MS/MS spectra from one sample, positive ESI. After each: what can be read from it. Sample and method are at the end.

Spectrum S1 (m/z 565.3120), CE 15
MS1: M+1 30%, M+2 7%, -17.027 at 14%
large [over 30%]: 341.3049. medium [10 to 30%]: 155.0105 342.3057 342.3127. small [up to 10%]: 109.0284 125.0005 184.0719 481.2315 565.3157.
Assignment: A weak lead: LPI 18:0, C27H53O12P, [M+H-2H2O]+. Retention time: 317 s.
Peak formulas, by exact mass: 109.0284 = C6H5O2+; 155.0105 = C3H8O5P+; 341.3049 = C21H41O3+; 565.3157 = precursor

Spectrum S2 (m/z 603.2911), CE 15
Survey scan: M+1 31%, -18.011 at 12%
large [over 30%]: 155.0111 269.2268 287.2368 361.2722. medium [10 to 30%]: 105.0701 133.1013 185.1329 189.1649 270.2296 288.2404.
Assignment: Tentative composition C29H48O11P+. Retention time: 318 s.
Peak formulas, by exact mass: 105.0701 = C8H9+; 133.1013 = C10H13+; 155.0111 = C3H8O5P+; 185.1329 = C14H17+; 189.1649 = C14H21+; 269.2268 = C20H29+; 287.2368 = C20H31O+; 361.2722 = C23H37O3+

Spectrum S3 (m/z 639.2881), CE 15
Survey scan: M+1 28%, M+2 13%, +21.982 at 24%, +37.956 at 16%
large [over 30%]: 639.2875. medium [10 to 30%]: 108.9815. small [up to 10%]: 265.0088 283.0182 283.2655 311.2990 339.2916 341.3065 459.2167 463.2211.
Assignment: No annotation. Retention time: 319 s.

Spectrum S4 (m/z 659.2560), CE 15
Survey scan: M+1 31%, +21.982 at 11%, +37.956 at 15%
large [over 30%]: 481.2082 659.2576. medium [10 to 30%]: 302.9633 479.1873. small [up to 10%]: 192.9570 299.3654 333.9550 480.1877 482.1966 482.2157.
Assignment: Tentative composition C29H49KO12P+. Another ion of the same compound would help confirm this. Retention time: 322 s.

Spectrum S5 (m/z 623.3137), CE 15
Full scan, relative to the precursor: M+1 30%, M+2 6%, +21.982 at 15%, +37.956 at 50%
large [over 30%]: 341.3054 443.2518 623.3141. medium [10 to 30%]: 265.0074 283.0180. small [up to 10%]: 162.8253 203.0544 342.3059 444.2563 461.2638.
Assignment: Likely the lipid LPI 18:0 (C27H53O12P, [M+Na]+). Retention time: 323 s.
Peak formulas, by exact mass: 203.0544 = C8H11O6+; 265.0074 = C6H11NaO8P+; 283.0180 = C6H13NaO9P+; 341.3054 = C21H41O3+; 443.2518 = C21H41NaO6P+; 461.2638 = C21H43NaO7P+; 623.3141 = precursor

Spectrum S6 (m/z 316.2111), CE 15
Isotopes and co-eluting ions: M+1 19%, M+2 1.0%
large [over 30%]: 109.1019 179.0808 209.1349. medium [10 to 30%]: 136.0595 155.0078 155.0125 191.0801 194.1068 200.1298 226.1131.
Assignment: Composition C16H30NO5+; not identified further. A better scan would help confirm this. Some main peaks are unassigned, so the spectrum may be mixed. Retention time: 323 s.

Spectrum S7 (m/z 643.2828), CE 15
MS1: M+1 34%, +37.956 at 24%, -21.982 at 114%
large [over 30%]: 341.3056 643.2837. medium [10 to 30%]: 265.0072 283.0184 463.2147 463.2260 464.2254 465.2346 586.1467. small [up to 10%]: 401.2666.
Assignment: Tentative composition C29H49NaO12P+. Another ion of the same compound would help confirm this. Retention time: 324 s.

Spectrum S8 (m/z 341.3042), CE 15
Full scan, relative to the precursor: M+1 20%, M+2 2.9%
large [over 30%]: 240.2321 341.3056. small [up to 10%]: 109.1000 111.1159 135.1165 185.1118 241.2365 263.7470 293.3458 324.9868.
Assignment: Tentative composition C21H41O3+. Possibly formed in the source. Retention time: 327 s.

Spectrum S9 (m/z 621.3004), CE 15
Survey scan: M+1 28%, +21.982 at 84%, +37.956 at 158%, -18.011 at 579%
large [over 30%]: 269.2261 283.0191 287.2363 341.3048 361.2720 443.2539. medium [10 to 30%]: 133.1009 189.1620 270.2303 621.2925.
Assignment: Likely the lipid LPI 20:4 (C29H49O12P, [M+H]+). Retention time: 329 s.
Peak formulas, by exact mass: 133.1009 = C10H13+; 269.2261 = C20H29+; 287.2363 = C20H31O+; 341.3048 = C21H41O3+; 361.2720 = C23H37O3+; 443.2539 = C23H40O6P+

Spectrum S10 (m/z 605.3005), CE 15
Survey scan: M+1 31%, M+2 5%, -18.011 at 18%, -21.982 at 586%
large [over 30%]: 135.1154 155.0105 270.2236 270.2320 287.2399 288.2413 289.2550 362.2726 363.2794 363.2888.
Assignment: Tentative composition C27H51NaO11P+. Another ion of the same compound would help confirm this. Retention time: 329 s.

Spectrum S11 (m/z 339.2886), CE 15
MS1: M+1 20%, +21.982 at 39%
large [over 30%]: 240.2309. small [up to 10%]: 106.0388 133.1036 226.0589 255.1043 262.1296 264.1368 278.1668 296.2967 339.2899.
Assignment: Tentative composition C21H39O3+. Possibly formed in the source. Some main peaks are unassigned, so the spectrum may be mixed. Retention time: 338 s.

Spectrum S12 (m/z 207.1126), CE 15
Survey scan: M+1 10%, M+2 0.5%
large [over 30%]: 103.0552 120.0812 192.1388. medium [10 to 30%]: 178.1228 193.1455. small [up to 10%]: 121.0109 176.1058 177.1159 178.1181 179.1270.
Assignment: Tentative composition C11H15N2O2+. The call may need more than this one scan. Retention time: 339 s.
Peak formulas, by exact mass: 103.0552 = C8H7+; 120.0812 = C8H10N+

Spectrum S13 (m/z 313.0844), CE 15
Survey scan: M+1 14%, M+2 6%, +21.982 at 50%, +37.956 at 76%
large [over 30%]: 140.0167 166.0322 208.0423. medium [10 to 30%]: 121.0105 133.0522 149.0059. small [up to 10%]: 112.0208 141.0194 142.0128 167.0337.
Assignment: Likely Acetaminophen mercapturate, CC(=O)Nc1ccc(O)c(SCC(NC(C)=O)C(=O)O)c1 (C13H16N2O5S, [M+H]+). Class: Carboxylic acids and derivatives. Retention time: 352 s.
Chance of each structure for C13H16N2O5S [M+H]+: 78% Acetaminophen mercapturate, CC(=O)Nc1ccc(O)c(SCC(NC(C)=O)C(=O)O)c1; 22% something else
Peak formulas, by exact mass: 112.0208 = C5H6NS+; 121.0105 = C7H5S+; 133.0522 = C8H7NO+•; 140.0167 = C6H6NOS+; 142.0128 = C5H4NO4+; 149.0059 = C8H5OS+; 166.0322 = C8H8NOS+; 208.0423 = C10H10NO2S+

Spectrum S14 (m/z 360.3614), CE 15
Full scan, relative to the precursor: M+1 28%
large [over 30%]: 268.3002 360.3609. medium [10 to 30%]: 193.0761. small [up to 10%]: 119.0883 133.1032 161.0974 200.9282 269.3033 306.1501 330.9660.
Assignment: [M]+ of C25H46N; a weak lead is Cetalkonium, CCCCCCCCCCCCCCCC[N+](C)(C)Cc1ccccc1 or something close to it. Class: Benzene and substituted derivatives. Retention time: 353 s.
Chance of each structure for C25H46N [M]+: 58% Cetalkonium, CCCCCCCCCCCCCCCC[N+](C)(C)Cc1ccccc1; 4% benzyl-diethyl-tetradecylazanium, CCCCCCCCCCCCCC[N+](CC)(CC)Cc1ccccc1; 38% something else
Peak formulas, by exact mass: 268.3002 = C18H38N+; 360.3609 = precursor

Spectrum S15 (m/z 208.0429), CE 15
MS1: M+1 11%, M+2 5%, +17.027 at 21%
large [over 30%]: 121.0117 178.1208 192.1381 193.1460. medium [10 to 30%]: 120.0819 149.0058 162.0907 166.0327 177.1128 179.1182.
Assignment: Tentative composition C10H10NO2S+. The call may need more than this one scan. Some main peaks are unassigned, so the spectrum may be mixed. Retention time: 357 s.

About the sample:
MS platform: Waters SYNAPT G2-S
